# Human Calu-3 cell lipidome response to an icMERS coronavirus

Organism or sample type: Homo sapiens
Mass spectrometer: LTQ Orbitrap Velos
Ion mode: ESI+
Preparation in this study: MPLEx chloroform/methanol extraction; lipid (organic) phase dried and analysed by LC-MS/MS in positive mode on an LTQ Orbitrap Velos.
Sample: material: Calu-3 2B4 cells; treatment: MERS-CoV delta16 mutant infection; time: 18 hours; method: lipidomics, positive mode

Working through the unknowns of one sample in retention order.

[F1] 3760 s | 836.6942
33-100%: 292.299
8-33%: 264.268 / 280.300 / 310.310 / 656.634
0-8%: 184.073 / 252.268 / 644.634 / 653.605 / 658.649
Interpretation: A weak lead: HexCer 44:3;O2, C50H93NO8, [M+H]+.
Peak assignments: 252.268 C17H34N+ | 264.268 C18H34N+ | 280.300 C19H38N+ | 292.299 C20H38N+ | 310.310 C20H40NO+ | 656.634 C44H82NO2+ | 658.649 C44H84NO2+

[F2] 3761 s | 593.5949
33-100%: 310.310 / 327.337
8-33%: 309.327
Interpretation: Likely CCCCCCCCCCCCCCCCCC(=O)NCCNC(=O)CCCCCCCCCCCCCCCCC or a close isomer (C38H76N2O2, [M+H]+).
Peak assignments: 309.327 C20H41N2+ | 310.310 C20H40NO+ | 327.337 C20H43N2O+
Candidates for C38H76N2O2 [M+H]+, with the chance of each: CCCCCCCCCCCCCCCCCC(=O)NCCNC(=O)CCCCCCCCCCCCCCCCC (0.75) | other (0.25)

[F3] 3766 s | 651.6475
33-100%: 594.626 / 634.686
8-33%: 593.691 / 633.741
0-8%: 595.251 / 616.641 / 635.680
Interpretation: Likely inorganic or metal-containing ion.

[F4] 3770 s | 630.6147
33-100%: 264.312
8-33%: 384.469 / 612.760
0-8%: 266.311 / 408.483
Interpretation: The ion is C42H80NO2+. A better scan would help confirm this. Some main peaks are unassigned, so the spectrum may be mixed.

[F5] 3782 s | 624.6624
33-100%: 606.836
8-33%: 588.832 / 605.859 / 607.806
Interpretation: Ion formula probably C41H86NO2+. A better scan would help confirm this.

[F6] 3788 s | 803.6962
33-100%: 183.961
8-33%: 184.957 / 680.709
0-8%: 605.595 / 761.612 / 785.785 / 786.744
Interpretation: The ion is C46H96N2O6P+. A better scan would help confirm this. Some main peaks are unassigned, so the spectrum may be mixed.

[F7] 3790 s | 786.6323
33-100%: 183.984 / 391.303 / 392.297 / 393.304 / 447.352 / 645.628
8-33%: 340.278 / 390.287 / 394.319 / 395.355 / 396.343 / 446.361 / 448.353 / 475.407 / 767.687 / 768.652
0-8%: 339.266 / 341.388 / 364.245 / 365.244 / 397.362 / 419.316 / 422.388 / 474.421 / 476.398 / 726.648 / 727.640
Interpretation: Ion formula probably C45H89NO7P+.

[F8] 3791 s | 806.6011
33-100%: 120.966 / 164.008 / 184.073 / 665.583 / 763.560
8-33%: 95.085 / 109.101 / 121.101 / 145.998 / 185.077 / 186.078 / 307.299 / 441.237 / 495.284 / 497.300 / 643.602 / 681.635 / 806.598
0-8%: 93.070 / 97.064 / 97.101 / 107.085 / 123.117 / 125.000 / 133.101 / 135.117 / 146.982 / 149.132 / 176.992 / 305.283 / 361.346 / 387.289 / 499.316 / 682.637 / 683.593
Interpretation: Ion formula probably C45H86NNaO7P+.
Peak assignments: 93.070 C7H9+ | 95.085 C7H11+ | 97.064 C6H9O+ | 97.101 C7H13+ | 109.101 C8H13+ | 121.101 C9H13+ | 123.117 C9H15+ | 135.117 C10H15+ | 145.998 C2H6NNaO3P+ | 146.982 C2H5NaO4P+ | 149.132 C11H17+ | 164.008 C2H8NNaO4P+ | 176.992 C3H7NaO5P+ | 305.283 C21H37O+ | 307.299 C21H39O+ | 361.346 C25H45O+ | 387.289 C25H39O3+ | 441.237 C21H39NaO6P+ | 495.284 C25H45NaO6P+ | 497.300 C25H47NaO6P+ | 665.583 C43H78NaO3+ | 683.593 C43H80NaO4+ | 763.560 C43H81NaO7P+ (loss of C2H5N) | 806.598 C45H86NNaO7P+ precursor

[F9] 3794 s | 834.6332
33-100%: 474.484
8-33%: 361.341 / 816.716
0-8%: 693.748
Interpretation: The ion is C49H89NO7P+. A better scan would help confirm this.

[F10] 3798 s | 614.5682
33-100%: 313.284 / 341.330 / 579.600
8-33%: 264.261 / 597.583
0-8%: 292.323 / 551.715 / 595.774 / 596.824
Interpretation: Ion formula probably C37H76NO5+. A better scan would help confirm this. Some main peaks are unassigned, so the spectrum may be mixed.

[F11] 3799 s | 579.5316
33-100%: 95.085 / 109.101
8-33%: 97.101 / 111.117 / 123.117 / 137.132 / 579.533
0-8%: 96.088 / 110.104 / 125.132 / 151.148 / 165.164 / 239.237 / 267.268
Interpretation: Ion formula probably C37H71O4+.
Peak assignments: 95.085 C7H11+ | 97.101 C7H13+ | 109.101 C8H13+ | 111.117 C8H15+ | 123.117 C9H15+ | 137.132 C10H17+ | 151.148 C11H19+ | 239.237 C16H31O+ | 579.533 C37H71O4+ precursor

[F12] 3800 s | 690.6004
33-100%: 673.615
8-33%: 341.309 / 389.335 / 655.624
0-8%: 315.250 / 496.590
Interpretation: Likely inorganic or metal-containing ion.

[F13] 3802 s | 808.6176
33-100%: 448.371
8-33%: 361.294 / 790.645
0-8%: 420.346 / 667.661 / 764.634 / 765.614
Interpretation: The ion is C47H87NO7P+. Class: Glycerophospholipids. A better scan would help confirm this.
Peak assignments: 764.634 C46H87NO5P+ (loss of CO2) | 765.614 C46H86O6P+ (loss of HNCO)

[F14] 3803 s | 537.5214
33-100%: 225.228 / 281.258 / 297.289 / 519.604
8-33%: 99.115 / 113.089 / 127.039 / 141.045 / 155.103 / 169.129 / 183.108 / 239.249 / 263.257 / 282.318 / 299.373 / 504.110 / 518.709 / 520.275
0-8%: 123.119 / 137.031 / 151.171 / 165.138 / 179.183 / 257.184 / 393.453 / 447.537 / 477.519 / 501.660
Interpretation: By mass alone: 141.045 C9H5N2+, 127.039 C6H7O3+. Formula: undetermined. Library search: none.

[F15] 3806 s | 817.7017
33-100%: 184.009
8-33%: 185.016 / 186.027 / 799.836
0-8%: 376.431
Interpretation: Ion formula probably C47H96N2O6P+. What was isolated is the M+2 isotope of that ion.
